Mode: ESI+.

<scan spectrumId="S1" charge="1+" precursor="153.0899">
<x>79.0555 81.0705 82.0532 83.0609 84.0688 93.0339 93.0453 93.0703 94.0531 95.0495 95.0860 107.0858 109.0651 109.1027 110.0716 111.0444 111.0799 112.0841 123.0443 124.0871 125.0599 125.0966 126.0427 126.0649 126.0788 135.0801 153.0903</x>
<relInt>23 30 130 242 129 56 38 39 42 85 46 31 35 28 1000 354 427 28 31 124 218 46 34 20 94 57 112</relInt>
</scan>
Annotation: Losses from the precursor: C2H4 to 125.0599, C2H2O to 111.0799, C3H6 to 111.0444. Low-mass fragments fit 124.0871 C6H10N3+, 111.0444 C6H7O2+, 95.0495 C6H7O+, 93.0339 C6H5O+, 83.0609 C4H7N2+. It comes off at 0.1 min.

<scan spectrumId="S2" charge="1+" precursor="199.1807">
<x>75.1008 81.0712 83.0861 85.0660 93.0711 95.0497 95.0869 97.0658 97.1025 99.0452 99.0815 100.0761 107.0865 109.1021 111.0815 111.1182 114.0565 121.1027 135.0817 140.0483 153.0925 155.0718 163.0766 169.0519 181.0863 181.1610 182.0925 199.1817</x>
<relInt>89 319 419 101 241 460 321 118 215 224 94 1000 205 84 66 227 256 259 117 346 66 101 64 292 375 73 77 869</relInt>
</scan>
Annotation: Ion formula probably C11H23N2O+. The call may need more than this one scan. It comes off at 0.1 min.

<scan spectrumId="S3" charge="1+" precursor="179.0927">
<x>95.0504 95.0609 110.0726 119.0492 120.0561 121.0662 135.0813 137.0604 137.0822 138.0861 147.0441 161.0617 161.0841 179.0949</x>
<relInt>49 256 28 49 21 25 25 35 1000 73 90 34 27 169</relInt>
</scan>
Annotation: Likely formula C8H10N4O ([M+H]+, ion C8H11N4O+). This scan alone may not settle the call. It comes off at 0.1 min.
Peak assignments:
  95.0609 = C5H7N2+
  137.0822 = C6H9N4+
  179.0949 = C8H11N4O+ (precursor)

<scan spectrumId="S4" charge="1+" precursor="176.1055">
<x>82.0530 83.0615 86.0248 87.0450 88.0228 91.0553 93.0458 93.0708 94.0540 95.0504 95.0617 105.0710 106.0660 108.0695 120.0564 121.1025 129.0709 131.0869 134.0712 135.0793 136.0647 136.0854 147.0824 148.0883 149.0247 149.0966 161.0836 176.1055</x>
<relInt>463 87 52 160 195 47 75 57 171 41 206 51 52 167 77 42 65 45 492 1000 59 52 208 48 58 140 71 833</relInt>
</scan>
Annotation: Ion formula probably C9H15NNaO+. Another ion of the same compound would help confirm this. It comes off at 0.1 min.

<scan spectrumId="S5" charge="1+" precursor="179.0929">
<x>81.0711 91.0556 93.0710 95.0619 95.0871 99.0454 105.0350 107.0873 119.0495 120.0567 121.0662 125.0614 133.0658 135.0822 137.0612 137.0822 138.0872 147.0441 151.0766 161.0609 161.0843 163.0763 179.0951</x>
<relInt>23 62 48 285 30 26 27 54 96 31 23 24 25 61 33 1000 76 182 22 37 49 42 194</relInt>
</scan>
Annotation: Ion formula probably C8H11N4O+. This scan alone may not settle the call. It comes off at 0.2 min.
Peak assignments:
  137.0822 = C6H9N4+
  179.0951 = C8H11N4O+ (precursor)

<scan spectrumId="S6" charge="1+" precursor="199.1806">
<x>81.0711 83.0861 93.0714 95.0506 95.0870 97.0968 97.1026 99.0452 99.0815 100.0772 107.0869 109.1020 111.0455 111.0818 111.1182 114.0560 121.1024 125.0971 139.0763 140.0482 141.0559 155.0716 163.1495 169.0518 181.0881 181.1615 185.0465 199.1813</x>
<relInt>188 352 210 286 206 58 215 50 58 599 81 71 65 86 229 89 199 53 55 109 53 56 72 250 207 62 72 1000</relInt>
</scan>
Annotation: Ion formula probably C11H23N2O+. The call may need more than this one scan. It comes off at 0.2 min.

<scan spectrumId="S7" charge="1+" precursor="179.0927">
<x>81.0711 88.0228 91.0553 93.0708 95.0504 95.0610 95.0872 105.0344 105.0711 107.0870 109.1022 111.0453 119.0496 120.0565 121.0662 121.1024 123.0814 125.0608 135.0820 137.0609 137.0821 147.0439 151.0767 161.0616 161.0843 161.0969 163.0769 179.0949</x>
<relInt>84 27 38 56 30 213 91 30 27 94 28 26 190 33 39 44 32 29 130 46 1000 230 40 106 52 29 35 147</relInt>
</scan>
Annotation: Ion formula probably C8H11N4O+. This scan alone may not settle the call. It comes off at 0.3 min.
Peak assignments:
  95.0610 = C5H7N2+
  137.0821 = C6H9N4+
  147.0439 = C7H5N3O+•
  179.0949 = C8H11N4O+ (precursor)

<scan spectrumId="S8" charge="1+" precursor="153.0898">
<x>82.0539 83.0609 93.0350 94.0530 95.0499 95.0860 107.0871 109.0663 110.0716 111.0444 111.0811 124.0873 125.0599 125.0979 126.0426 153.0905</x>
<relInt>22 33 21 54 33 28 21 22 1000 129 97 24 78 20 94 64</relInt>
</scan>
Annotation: Likely formula C9H12O2 ([M+H]+, ion C9H13O2+). It comes off at 0.3 min.

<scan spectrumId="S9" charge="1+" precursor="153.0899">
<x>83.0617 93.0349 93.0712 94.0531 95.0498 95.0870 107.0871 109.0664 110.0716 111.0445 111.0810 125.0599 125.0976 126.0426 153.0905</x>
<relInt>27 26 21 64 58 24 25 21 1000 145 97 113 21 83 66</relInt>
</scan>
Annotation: Likely formula C9H12O2 ([M+H]+, ion C9H13O2+). It comes off at 0.4 min.

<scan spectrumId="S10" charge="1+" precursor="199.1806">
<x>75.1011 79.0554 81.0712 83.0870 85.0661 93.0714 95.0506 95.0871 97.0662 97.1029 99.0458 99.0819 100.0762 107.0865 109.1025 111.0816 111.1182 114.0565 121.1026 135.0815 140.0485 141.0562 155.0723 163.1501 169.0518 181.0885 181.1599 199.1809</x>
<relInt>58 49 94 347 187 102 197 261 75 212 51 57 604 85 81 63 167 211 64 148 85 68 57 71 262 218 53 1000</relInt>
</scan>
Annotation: Likely inorganic or metal-containing ion. This scan alone may not settle the call. It comes off at 0.4 min.

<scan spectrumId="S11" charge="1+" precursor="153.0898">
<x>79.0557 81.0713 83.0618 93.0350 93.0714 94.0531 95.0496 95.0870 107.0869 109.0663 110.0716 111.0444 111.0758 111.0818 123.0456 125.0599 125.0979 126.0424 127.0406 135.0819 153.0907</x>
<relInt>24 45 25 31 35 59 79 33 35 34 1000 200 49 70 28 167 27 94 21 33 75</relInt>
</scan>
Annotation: Losses from the precursor: C2H4 to 125.0599, C3H6 to 111.0444. Low-mass fragments fit 125.0599 C7H9O2+, 111.0444 C6H7O2+, 95.0496 C6H7O+. It comes off at 0.5 min.

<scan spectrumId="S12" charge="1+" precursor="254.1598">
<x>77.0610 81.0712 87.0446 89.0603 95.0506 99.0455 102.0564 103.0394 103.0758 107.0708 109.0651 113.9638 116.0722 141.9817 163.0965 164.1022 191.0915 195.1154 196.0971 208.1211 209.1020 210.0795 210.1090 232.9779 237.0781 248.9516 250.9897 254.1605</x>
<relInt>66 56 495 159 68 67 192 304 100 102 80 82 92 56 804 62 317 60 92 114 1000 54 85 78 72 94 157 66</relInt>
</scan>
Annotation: Likely formula C10H20O6 ([M+NH4]+, ion C10H24NO6+). It comes off at 0.6 min.
Peak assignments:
  87.0446 = C4H7O2+
  89.0603 = C4H9O2+
  103.0394 = C4H7O3+
  103.0758 = C5H11O2+
  107.0708 = C4H11O3+
  109.0651 = C7H9O+
  163.0965 = C7H15O4+
  191.0915 = C8H15O5+
  209.1020 = C8H17O6+
  254.1605 = C10H24NO6+ (precursor)

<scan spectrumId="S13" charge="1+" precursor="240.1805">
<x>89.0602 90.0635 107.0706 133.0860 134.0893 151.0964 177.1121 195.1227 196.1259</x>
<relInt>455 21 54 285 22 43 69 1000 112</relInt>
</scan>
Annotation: [M+NH4]+ of C10H22O5, probably 3,6,9,12-Tetraoxatetradecan-1-ol, CCOCCOCCOCCOCCO. Class: Organooxygen compounds. It comes off at 0.6 min.
Chance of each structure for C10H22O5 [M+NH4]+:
  0.73 3,6,9,12-Tetraoxatetradecan-1-ol, CCOCCOCCOCCOCCO
  0.27 something else
Peak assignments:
  89.0602 = C4H9O2+
  107.0706 = C4H11O3+ (piece *OCCOCCO)
  151.0964 = C6H15O4+ (piece *OCCOCCOCCO)
  177.1121 = C8H17O4+
  195.1227 = C8H19O5+

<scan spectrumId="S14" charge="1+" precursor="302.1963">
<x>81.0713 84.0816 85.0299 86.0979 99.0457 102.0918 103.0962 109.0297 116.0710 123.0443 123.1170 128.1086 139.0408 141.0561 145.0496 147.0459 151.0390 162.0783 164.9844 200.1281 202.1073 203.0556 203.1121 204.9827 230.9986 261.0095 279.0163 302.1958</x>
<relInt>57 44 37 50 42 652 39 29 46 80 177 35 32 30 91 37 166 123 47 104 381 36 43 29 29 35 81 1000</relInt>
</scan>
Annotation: Ion formula probably C15H28NO5+. It comes off at 0.6 min.
Chance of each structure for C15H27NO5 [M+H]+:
  0.41 CC1(C)CC(O)CC(C)(C)N1CCOC(=O)CCC(=O)O
  0.08 CC1(C)CC(OC(=O)CCC(=O)O)CC(C)(C)N1CCO
  0.51 something else
Peak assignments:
  84.0816 = C5H10N+
  102.0918 = C5H12NO+
  116.0710 = C5H10NO2+
  123.0443 = C7H7O2+
  123.1170 = C9H15+
  145.0496 = C6H9O4+
  151.0390 = C8H7O3+
  200.1281 = C10H18NO3+
  202.1073 = C9H16NO4+
  302.1958 = C15H28NO5+ (precursor)

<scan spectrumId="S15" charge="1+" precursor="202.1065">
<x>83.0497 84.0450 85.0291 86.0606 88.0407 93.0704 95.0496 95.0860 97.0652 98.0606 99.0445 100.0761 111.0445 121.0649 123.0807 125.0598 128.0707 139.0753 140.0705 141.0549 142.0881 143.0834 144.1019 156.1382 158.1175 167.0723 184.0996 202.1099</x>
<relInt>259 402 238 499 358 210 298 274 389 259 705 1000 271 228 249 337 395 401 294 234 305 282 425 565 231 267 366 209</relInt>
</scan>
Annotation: Ion formula probably C9H16NO4+. It comes off at 0.6 min.
Peak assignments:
  83.0497 = C5H7O+
  84.0450 = C4H6NO+
  85.0291 = C4H5O2+
  86.0606 = C4H8NO+
  93.0704 = C7H9+
  95.0496 = C6H7O+
  95.0860 = C7H11+
  97.0652 = C6H9O+
  98.0606 = C5H8NO+
  99.0445 = C5H7O2+
  100.0761 = C5H10NO+
  111.0445 = C6H7O2+
  121.0649 = C8H9O+
  125.0598 = C7H9O2+
  128.0707 = C6H10NO2+
  139.0753 = C8H11O2+
  140.0705 = C7H10NO2+
  141.0549 = C7H9O3+
  144.1019 = C7H14NO2+
  158.1175 = C8H16NO2+
  202.1099 = C9H16NO4+ (precursor)

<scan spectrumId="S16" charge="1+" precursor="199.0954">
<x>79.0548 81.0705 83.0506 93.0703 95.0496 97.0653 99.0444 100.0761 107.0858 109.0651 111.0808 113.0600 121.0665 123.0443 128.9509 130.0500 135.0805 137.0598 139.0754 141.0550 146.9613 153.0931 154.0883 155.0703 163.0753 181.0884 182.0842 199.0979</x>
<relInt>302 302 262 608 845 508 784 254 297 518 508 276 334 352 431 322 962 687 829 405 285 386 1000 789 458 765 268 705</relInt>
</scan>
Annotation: Likely formula C10H14O4 ([M+H]+, ion C10H15O4+). This scan alone may not settle the call. It comes off at 0.6 min.
Peak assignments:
  79.0548 = C6H7+
  81.0705 = C6H9+
  93.0703 = C7H9+
  95.0496 = C6H7O+
  97.0653 = C6H9O+
  99.0444 = C5H7O2+
  107.0858 = C8H11+
  109.0651 = C7H9O+
  111.0808 = C7H11O+
  113.0600 = C6H9O2+
  123.0443 = C7H7O2+
  137.0598 = C8H9O2+
  139.0754 = C8H11O2+
  141.0550 = C7H9O3+
  155.0703 = C8H11O3+
  163.0753 = C10H11O2+
  199.0979 = C10H15O4+ (precursor)

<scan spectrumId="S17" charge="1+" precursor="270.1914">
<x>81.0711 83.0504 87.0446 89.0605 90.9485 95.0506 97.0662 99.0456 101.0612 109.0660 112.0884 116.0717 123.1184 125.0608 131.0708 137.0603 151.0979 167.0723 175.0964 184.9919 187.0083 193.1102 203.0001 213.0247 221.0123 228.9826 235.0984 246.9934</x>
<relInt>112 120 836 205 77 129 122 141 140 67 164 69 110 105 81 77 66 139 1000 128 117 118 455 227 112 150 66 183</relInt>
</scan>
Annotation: Ion formula probably C11H28NO6+. This scan alone may not settle the call. It comes off at 0.6 min.

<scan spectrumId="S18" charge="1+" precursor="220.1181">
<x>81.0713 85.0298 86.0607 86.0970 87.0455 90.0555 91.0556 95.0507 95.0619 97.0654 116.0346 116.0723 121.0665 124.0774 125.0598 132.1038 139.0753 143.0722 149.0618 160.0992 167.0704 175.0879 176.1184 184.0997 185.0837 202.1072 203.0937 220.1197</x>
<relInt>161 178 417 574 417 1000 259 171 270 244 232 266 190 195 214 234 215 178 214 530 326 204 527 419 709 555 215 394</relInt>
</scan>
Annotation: Tentatively pantothenic acid, CC(C)(CO)C(O)C(=O)NCCC(=O)O (C9H17NO5, [M+H]+). It comes off at 0.7 min.

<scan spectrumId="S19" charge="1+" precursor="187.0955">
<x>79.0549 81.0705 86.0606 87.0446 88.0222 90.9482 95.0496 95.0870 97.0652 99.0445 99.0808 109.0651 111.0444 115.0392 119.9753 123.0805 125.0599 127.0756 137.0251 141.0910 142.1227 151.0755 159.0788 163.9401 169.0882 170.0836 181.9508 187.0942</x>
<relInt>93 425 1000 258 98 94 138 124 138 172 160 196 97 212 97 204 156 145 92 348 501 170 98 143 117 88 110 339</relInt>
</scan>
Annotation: Likely formula C9H14O4 ([M+H]+, ion C9H15O4+). This scan alone may not settle the call. It comes off at 0.7 min.
Peak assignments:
  79.0549 = C6H7+
  81.0705 = C6H9+
  87.0446 = C4H7O2+
  95.0496 = C6H7O+
  97.0652 = C6H9O+
  99.0445 = C5H7O2+
  99.0808 = C6H11O+
  109.0651 = C7H9O+
  111.0444 = C6H7O2+
  115.0392 = C5H7O3+
  125.0599 = C7H9O2+
  127.0756 = C7H11O2+
  141.0910 = C8H13O2+
  151.0755 = C9H11O2+

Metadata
Source given for the study: environmental samples
MS platform: Q Exactive
Preparation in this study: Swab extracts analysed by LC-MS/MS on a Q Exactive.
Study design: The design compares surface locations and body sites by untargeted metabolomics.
Area: back
Material: car surface swab
Dataset: MS Human habitat Group 3
